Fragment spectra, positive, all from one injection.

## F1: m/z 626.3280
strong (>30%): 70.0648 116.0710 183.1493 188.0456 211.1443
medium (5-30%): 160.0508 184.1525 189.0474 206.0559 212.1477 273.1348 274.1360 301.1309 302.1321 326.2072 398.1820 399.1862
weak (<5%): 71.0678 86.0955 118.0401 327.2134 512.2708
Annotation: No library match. Formula: undetermined. By mass alone: 116.0710 C5H10NO2+, 70.0648 C4H8N+. Observed at 12.4 min.

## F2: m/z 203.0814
strong (>30%): 185.0712 [C11H9N2O+] 203.0826 [precursor]
medium (5-30%): 66.0386 69.0675 92.0505 [C6H6N+] 104.9930 105.0442 [C6H5N2+] 119.0356 129.0429 157.0751 184.0656 186.0771
weak (<5%): 51.0228 [C4H3+] 77.0396 [C6H5+] 82.0274 84.9600 117.0470 130.0325 140.0489 156.0671 158.0673 161.0700 166.0500 199.1308
Annotation: [M+H]+ of C11H10N2O2; best candidate, uncertain: Vasicinone, O=c1c2ccccc2nc2n1CCC2O. This scan alone may not settle the call. (p = 0.54). Observed at 12.4 min.
Possible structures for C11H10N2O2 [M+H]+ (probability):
  0.54 Vasicinone, O=c1c2ccccc2nc2n1CCC2O
  0.46 something else

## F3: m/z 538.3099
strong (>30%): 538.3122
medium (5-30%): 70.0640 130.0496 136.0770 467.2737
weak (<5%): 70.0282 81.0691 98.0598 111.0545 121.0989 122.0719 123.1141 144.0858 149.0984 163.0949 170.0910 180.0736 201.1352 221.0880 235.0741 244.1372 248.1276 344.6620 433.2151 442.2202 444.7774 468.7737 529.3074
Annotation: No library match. Formula: undetermined. By mass alone: 130.0496 C5H8NO3+, 70.0282 C3H4NO+. Observed at 12.4 min.

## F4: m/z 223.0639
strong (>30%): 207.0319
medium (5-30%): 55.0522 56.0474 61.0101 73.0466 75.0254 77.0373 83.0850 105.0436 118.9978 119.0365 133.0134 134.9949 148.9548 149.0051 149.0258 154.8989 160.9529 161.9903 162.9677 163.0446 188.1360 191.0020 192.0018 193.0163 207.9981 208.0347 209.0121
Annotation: Best ion formula, uncertain: C9H19S3+. This scan alone may not settle the call. Observed at 12.4 min.

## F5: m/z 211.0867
strong (>30%): 115.0544 [C9H7+] 169.0761 [C11H9N2+] 211.0871 [precursor]
medium (5-30%): 116.0504 [C8H6N+] 140.0500 [C10H6N+] 141.0562 167.0591 168.0692 [C11H8N2+•] 170.0804 192.0678 [C13H8N2+•] 193.0771 [C13H9N2+]
weak (<5%): 65.0384 [C5H5+] 70.0637 86.0965 89.0386 [C7H5+] 102.0567 113.0373 114.0490 123.0793 139.0574 142.0502 143.0701 155.0587 164.0494 166.0655 [C12H8N+] 167.0740 183.1526 198.0774
Annotation: Tentatively 1-acetyl beta carboline, CC(=O)c1nccc2c1[nH]c1ccccc12 or a related isomer (C13H10N2O, [M+H]+). (p = 0.57). Observed at 12.4 min.
Possible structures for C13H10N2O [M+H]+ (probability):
  0.47 1-acetyl beta carboline, CC(=O)c1nccc2c1[nH]c1ccccc12
  0.06 1-(1H-perimidin-2-yl)ethanone, CC(=O)C1=Nc2cccc3cccc(c23)N1
  0.03 1-(9H-pyrido[3,4-b]indol-4-yl)ethanone, CC(=O)c1cncc2[nH]c3ccccc3c12
  0.44 something else

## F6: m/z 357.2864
strong (>30%): 70.0645 [C4H8N+] 158.0932 [C6H12N3O2+] 175.1185 [C6H15N4O2+] 357.2868 [precursor]
medium (5-30%): 55.0542 [C4H7+] 57.0688 60.0565 68.0484 71.0840 72.0795 77.0045 85.0748 95.0585 98.0594 [C5H8NO+] 98.0692 107.0164 112.0869 [C5H10N3+] 115.0872 [C5H11N2O+] 116.0707 [C5H10NO2+] 116.0909 130.0995 155.0848 [C12H11+] 185.0998 225.0432 275.0659 276.0673 298.2413 315.2627
Annotation: Tentatively Arg-C12:0, CCCCCCCCCCCC(=O)NC(CCCNC(=N)N)C(=O)O or a related isomer (C18H36N4O3, [M+H]+). (p = 0.63). Observed at 12.6 min.
Possible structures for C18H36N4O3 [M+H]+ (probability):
  0.63 Arg-C12:0, CCCCCCCCCCCC(=O)NC(CCCNC(=N)N)C(=O)O
  0.03 CCCCCCCCCCCC(=O)NC(=N)NCCCC(N)C(=O)O (in silico)
  0.34 something else

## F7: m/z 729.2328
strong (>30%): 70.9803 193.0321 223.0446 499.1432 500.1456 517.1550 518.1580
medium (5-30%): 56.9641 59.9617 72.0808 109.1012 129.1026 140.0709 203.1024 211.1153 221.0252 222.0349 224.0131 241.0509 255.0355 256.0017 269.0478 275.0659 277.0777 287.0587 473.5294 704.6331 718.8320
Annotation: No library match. Formula: undetermined. By mass alone: 140.0709 C7H10NO2+, 129.1026 C6H13N2O+, 109.1012 C8H13+, 72.0808 C4H10N+. Observed at 12.6 min.

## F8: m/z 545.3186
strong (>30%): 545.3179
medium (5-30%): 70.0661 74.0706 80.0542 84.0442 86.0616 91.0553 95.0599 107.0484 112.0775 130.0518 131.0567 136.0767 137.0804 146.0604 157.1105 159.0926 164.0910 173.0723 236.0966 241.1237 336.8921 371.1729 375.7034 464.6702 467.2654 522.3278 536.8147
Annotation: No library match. Formula: undetermined. By mass alone: 95.0599 C5H7N2+, 84.0442 C4H6NO+. Observed at 12.4 min.

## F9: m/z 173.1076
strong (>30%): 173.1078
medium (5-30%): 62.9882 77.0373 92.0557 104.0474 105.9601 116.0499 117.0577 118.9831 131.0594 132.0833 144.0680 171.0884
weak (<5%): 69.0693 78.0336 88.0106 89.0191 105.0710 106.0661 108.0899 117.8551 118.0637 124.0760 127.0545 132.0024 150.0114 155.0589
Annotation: Ion formula C11H13N2+; adduct and structure open. Observed at 12.4 min.

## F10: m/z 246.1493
strong (>30%): 159.0681 [C10H9NO+•] 246.1494 [precursor]
medium (5-30%): 86.0954 91.0536 [C7H7+] 93.0569 [C6H7N+•] 103.0544 [C8H7+] 105.0315 120.0439 [C7H6NO+] 123.0794 124.0881 126.0792 128.0529 130.0662 [C9H8N+] 158.0621 162.0547 [C9H8NO2+] 163.0554 165.0680 169.0736 172.0797 186.0910 [C12H12NO+]
weak (<5%): 77.0163 79.0531 90.0456 [C7H6+•] 110.0713 120.0797 146.0587 169.9692 220.0914
Annotation: Likely formula C15H19NO2 ([M+H]+, ion C15H20NO2+). Likely class: Quinolines and derivatives. (p = 0.81). Observed at 12.1 min.
Possible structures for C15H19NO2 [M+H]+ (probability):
  0.11 3-Hexyl-4-hydroxy-1H-quinolin-2-one, CCCCCCc1c(O)[nH]c2ccccc2c1=O
  0.04 2-(4-ethoxybutyl)-1H-quinolin-4-one, CCOCCCCc1cc(=O)c2ccccc2[nH]1
  0.04 CC(C)C(C)(O)Cc1cc(=O)c2ccccc2[nH]1 (in silico)
  0.81 something else

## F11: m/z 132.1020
strong (>30%): 86.0961 [C5H12N+]
medium (5-30%): 70.0763 87.0988 88.0179 90.9763 90.9881 118.9949 132.1012 [precursor]
weak (<5%): 69.0689 88.9913 104.0509
Annotation: Tentatively Leucine, CC(C)CC(N)C(=O)O or a related isomer (C6H13NO2, [M+H]+). This scan alone may not settle the call. (p = 0.52). Observed at 12.2 min.
Possible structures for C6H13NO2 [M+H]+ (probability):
  0.52 Leucine, CC(C)CC(N)C(=O)O
  0.08 Isoleucine, CCC(C)C(N)C(=O)O
  0.40 something else

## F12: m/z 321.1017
strong (>30%): 93.0452 [C5H5N2+] 131.0590 167.0155 [C8H7O2S+]
medium (5-30%): 77.0372 90.0471 [C7H6+•] 95.0481 [C4H5N3+•] 102.0346 [C7H4N+] 103.0552 [C8H7+] 105.0437 105.0686 111.0550 [C5H7N2O+] 120.0575 [C8H8O+•] 121.0383 121.0586 150.0641 151.0689 169.0095 172.0776 210.1842 220.0849 [C11H12N2O3+•] 223.1034 [C12H17NOS+•] 240.1183 256.1076 [C14H14N3O2+] 286.0659 [C14H12N3O2S+]
weak (<5%): 45.9776 284.3564
Annotation: Likely formula C14H16N4O3S ([M+H]+, ion C14H17N4O3S+). (p = 0.84). Observed at 12.4 min.
Possible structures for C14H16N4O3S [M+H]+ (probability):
  0.32 Cc1cnc(C(=O)NCCc2ccc(S(N)(=O)=O)cc2)cn1
  0.68 something else

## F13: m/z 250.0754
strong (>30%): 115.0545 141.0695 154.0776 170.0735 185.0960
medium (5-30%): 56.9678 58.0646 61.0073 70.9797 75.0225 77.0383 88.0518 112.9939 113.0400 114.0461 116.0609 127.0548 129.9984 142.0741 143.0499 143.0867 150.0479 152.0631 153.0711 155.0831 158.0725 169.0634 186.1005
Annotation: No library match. Formula: undetermined. By mass alone: 141.0695 C11H9+, 127.0548 C10H7+, 115.0545 C9H7+, 77.0383 C6H5+, 58.0646 C3H8N+. Observed at 12.6 min.

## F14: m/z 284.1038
strong (>30%): 140.0503 [C10H6N+] 167.0607 [C11H7N2+] 238.0981 [C14H12N3O+]
medium (5-30%): 83.0873 86.0964 114.0339 128.0617 141.0552 168.0631 181.0926 185.0739 195.0561 [C12H7N2O+] 213.0660 [C12H9N2O2+] 239.1008 280.1468 284.1025 [precursor]
weak (<5%): 142.0542 166.0547 167.1877 172.0755 [C11H10NO+] 185.0492 186.0738 241.1151
Annotation: [M+H]+ of C15H13N3O3; best candidate, uncertain: 2-(9H-pyrido[3,4-b]indole-3-carbonylamino)propanoic acid, CC(NC(=O)c1cc2c(cn1)[nH]c1ccccc12)C(=O)O. (p = 0.62). Observed at 12.1 min.
Possible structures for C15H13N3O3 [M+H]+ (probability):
  0.62 2-(9H-pyrido[3,4-b]indole-3-carbonylamino)propanoic acid, CC(NC(=O)c1cc2c(cn1)[nH]c1ccccc12)C(=O)O
  0.05 CC(NC(=O)c1nccc2c1[nH]c1ccccc12)C(=O)O (in silico)
  0.33 something else

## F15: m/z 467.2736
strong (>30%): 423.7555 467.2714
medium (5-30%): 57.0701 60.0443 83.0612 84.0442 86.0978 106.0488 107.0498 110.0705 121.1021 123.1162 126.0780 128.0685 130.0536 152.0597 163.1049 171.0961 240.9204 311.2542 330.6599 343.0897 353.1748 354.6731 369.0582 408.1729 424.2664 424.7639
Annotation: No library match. Formula: undetermined. By mass alone: 123.1162 C9H15+, 107.0498 C7H7O+, 84.0442 C4H6NO+, 83.0612 C4H7N2+, 60.0443 C2H6NO+, 57.0701 C4H9+. Observed at 12.5 min.

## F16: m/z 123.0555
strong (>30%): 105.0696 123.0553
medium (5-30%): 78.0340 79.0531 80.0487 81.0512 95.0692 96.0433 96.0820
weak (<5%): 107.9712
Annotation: Ion formula C6H7N2O+; adduct and structure open. This scan alone may not settle the call. Observed at 12.5 min.

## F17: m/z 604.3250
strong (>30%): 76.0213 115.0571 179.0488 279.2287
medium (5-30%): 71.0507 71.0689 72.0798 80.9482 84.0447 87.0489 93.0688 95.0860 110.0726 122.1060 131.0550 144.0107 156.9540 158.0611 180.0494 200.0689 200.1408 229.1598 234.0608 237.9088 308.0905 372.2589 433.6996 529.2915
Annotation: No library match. Formula: undetermined. Neutral losses: C2H5NO2 to 529.2915. By mass alone: 95.0860 C7H11+, 84.0447 C4H6NO+. Observed at 12.3 min.

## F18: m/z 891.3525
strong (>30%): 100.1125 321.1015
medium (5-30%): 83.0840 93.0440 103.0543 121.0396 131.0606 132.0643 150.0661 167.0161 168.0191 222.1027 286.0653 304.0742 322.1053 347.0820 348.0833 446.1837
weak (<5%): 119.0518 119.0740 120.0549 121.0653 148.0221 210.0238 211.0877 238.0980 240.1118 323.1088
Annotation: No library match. Formula: undetermined. By mass alone: 131.0606 C8H7N2+, 103.0543 C8H7+, 100.1125 C6H14N+. Observed at 12.3 min.

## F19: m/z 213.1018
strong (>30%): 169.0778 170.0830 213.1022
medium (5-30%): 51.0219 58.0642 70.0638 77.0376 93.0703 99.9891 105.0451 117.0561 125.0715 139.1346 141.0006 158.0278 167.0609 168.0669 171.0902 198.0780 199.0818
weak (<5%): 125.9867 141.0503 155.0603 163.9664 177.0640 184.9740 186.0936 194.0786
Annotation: Ion formula C13H13N2O+; adduct and structure open. This scan alone may not settle the call. Observed at 12.5 min.

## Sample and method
Organism or sample type: Pseudomonas aeruginosa
Acquired on: timsTOF Pro
Strain: isolate CH2690
Material: bacterial cell pellet
Extract: methanol
Medium: LB medium
Time: grown to OD600 about 2
Method: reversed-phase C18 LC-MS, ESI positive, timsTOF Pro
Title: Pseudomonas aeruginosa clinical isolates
